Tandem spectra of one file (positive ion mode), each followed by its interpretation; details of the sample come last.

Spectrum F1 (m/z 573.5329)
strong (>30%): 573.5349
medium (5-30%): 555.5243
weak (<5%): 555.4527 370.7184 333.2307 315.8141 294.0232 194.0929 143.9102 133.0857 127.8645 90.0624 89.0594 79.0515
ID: Low-mass fragments fit 89.0594 C4H9O2+. Commonly read as 89.0594 (polyethylene glycol unit), though other structures fit. Elutes at 3.7 min. Energy setting: 35.

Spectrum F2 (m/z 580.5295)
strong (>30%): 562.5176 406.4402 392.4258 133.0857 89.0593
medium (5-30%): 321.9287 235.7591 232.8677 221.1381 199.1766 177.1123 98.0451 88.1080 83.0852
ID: Best ion formula, uncertain: C36H70NO4+. The spectrum may be mixed. Elutes at 3.7 min. Energy setting: 35.
Annotated peaks: 562.5176 = C36H68NO3+ loss of H2O | 406.4402 = C28H56N+ | 83.0852 = C6H11+

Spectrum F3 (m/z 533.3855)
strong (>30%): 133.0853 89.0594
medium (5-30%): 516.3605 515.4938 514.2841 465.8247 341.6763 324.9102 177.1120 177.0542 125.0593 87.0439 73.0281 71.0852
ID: Low-mass fragments fit 125.0593 C7H9O2+, 89.0594 C4H9O2+, 87.0439 C4H7O2+, 73.0281 C3H5O2+, 71.0852 C5H11+. Commonly read as 89.0594 (polyethylene glycol unit), though other structures fit. Ranked ion formulas (unconfirmed): C29H57O6S+ (68% of fragment height). Elutes at 3.7 min. Energy setting: 35.

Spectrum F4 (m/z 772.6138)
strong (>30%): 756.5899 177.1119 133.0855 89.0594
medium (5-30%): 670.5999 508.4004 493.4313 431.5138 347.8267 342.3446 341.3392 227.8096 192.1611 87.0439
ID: Ion C40H86NO12+, likely [M+NH4]+ of C40H82O12; structure open. Class: Organooxygen compounds. A better scan would help confirm this. Elutes at 3.7 min. Energy setting: 35.
Annotated peaks: 341.3392 = C22H45O2+ | 177.1119 = C8H17O4+ | 89.0594 = C4H9O2+ | 87.0439 = C4H7O2+
Structure candidates for C40H82O12 [M+NH4]+, most likely first: CCCCCCCCCCCCCCCCCCOCCOCCOCCOCCOCCOCCOCCOCCOCCOCCOCCO, p=46% | not listed, p=54%

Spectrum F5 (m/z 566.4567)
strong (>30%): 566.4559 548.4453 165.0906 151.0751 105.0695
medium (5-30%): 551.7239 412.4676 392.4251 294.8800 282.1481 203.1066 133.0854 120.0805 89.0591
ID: Best ion formula, uncertain: C37H60NO3+. Elutes at 3.7 min. Energy setting: 35.
Annotated peaks: 566.4559 = precursor | 548.4453 = C37H58NO2+ loss of H2O | 392.4251 = C27H54N+ | 282.1481 = C18H20NO2+ | 203.1066 = C13H15O2+ | 165.0906 = C10H13O2+ | 151.0751 = C9H11O2+ | 120.0805 = C8H10N+ | 105.0695 = C8H9+

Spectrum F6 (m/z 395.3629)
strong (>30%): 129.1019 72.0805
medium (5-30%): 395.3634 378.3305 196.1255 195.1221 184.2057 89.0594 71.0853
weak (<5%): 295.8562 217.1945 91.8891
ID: Best ion formula, uncertain: C24H47N2O2+. This spectrum alone may not be enough to confirm it. Elutes at 3.7 min. Energy setting: 35.
Annotated peaks: 395.3634 = precursor | 184.2057 = C12H26N+ | 129.1019 = C6H13N2O+ | 72.0805 = C4H10N+ | 71.0853 = C5H11+

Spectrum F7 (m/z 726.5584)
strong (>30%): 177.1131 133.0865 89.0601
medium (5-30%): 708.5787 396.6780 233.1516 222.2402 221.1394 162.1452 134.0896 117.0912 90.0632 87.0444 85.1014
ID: Low-mass fragments fit 117.0912 C6H13O2+, 89.0601 C4H9O2+, 87.0444 C4H7O2+, 85.1014 C6H13+. Commonly read as 89.0601 (polyethylene glycol unit), though other structures fit. Elutes at 3.7 min. Energy setting: 35.

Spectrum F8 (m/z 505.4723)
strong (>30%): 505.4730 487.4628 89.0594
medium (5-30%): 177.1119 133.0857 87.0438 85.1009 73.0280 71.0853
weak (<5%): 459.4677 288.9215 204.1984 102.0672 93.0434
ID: Low-mass fragments fit 89.0594 C4H9O2+, 87.0438 C4H7O2+, 85.1009 C6H13+, 73.0280 C3H5O2+, 71.0853 C5H11+. Commonly read as 89.0594 (polyethylene glycol unit), though other structures fit. The spectrum may be mixed. Elutes at 3.7 min. Energy setting: 35.

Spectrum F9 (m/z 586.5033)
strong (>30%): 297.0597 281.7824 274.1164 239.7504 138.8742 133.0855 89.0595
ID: Best ion formula, uncertain: C34H68NO6+. Elutes at 3.7 min. Energy setting: 35.

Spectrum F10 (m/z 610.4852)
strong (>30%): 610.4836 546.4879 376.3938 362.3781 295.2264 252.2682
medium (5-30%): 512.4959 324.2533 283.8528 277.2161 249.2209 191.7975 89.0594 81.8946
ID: Ranked ion formulas (unconfirmed): C36H68NO4S+ (80% of fragment height). If C36H68NO4S+: main product ions: 376.3938 C26H50N+, 362.3781 C25H48N+, 324.2533 C19H34NO3+, 295.2264 C18H31O3+, 277.2161 C18H29O2+, 252.2682 C17H34N+, 249.2209 C17H29O+. Elutes at 3.8 min. Energy setting: 35.

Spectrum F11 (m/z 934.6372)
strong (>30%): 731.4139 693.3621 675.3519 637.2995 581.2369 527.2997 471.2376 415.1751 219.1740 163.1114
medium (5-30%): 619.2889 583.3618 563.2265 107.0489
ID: [M+NH4]+ of C56H84O10; best candidate, uncertain: CC(C)(C)c1cc(CCC(=O)OCC(CO)(COC(=O)CCc2cc(C(C)(C)C)c(O)c(C(C)(C)C)c2)COC(=O)CCc2cc(C(C)(C)C)c(O)c(C(C)(C)C)c2)cc(C(C)(C)C)c1O. Elutes at 3.8 min. Energy setting: 35.
Annotated peaks: 693.3621 = C40H53O10+ | 637.2995 = C36H45O10+ | 583.3618 = C35H51O7+ | 581.2369 = C32H37O10+ | 527.2997 = C31H43O7+ | 471.2376 = C27H35O7+ | 415.1751 = C23H27O7+ | 219.1740 = C15H23O+ | 163.1114 = C11H15O+ | 107.0489 = C7H7O+
Structure candidates for C56H84O10 [M+NH4]+, most likely first: CC(C)(C)c1cc(CCC(=O)OCC(CO)(COC(=O)CCc2cc(C(C)(C)C)c(O)c(C(C)(C)C)c2)COC(=O)CCc2cc(C(C)(C)C)c(O)c(C(C)(C)C)c2)cc(C(C)(C)C)c1O, p=53% | not listed, p=47%

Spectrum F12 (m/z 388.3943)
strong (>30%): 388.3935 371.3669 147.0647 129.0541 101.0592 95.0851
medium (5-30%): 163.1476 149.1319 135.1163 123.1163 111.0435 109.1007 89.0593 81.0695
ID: Best ion formula, uncertain: C27H50N+. Elutes at 3.8 min. Energy setting: 35.
Annotated peaks: 388.3935 = precursor | 371.3669 = C27H47+ loss of NH3 | 163.1476 = C12H19+ | 149.1319 = C11H17+ | 135.1163 = C10H15+ | 123.1163 = C9H15+ | 109.1007 = C8H13+ | 95.0851 = C7H11+ | 81.0695 = C6H9+

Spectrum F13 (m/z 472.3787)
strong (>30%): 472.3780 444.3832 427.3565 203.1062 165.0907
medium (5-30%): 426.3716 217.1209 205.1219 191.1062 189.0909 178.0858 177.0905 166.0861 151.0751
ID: Best ion formula, uncertain: C30H50NO3+. Elutes at 3.8 min. Energy setting: 35.
Annotated peaks: 472.3780 = precursor | 444.3832 = C29H50NO2+ loss of CO | 427.3565 = C29H47O2+ loss of CH3NO | 426.3716 = C29H48NO+ loss of CH2O2 | 217.1209 = C14H17O2+ | 205.1219 = C13H17O2+ | 203.1062 = C13H15O2+ | 191.1062 = C12H15O2+ | 189.0909 = C12H13O2+ | 178.0858 = C10H12NO2+ | 177.0905 = C11H13O2+ | 166.0861 = C9H12NO2+ | 165.0907 = C10H13O2+ | 151.0751 = C9H11O2+

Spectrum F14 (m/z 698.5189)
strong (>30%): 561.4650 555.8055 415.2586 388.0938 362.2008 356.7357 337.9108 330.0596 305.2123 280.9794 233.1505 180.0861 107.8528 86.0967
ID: Best ion formula, uncertain: C39H72NO9+. A better scan would help confirm this. Elutes at 3.8 min. Energy setting: 35.

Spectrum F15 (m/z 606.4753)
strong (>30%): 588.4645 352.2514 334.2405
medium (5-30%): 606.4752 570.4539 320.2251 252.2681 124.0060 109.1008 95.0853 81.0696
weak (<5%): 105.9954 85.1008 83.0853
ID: Ion C33H68NO6S+, likely [M+H]+ of C33H67NO6S; structure open. Class: Fatty Acyls. Elutes at 3.8 min. Energy setting: 35.
Annotated peaks: 606.4752 = precursor | 588.4645 = C33H66NO5S+ loss of H2O | 570.4539 = C33H64NO4S+ loss of 2 H2O | 352.2514 = C17H38NO4S+ | 334.2405 = C17H36NO3S+ | 320.2251 = C16H34NO3S+ | 252.2681 = C17H34N+ | 124.0060 = C2H6NO3S+ | 109.1008 = C8H13+ | 95.0853 = C7H11+ | 83.0853 = C6H11+ | 81.0696 = C6H9+
Structure candidates for C33H67NO6S [M+H]+, most likely first: CC(C)CCCCCCCCCCCC(O)C(=O)NC(CS(=O)(=O)O)C(O)CCCCCCCCCCCC(C)C (in silico), p=7% | CCCCCCCCCCCCCCC(O)C(=O)NC(CS(=O)(=O)O)C(O)CCCCCCCCCCCCCC, p=4% | not listed, p=89%

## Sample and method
Species: Homo sapiens
Mass spectrometer: Obitrap ID-X Tribrid
Run details: clinical group: deceased body donor; decomposition stage: Skeletonised; material: tibial bone; time: 219 days post-mortem; method: reversed-phase C18, positive ESI, lipidomics
Project: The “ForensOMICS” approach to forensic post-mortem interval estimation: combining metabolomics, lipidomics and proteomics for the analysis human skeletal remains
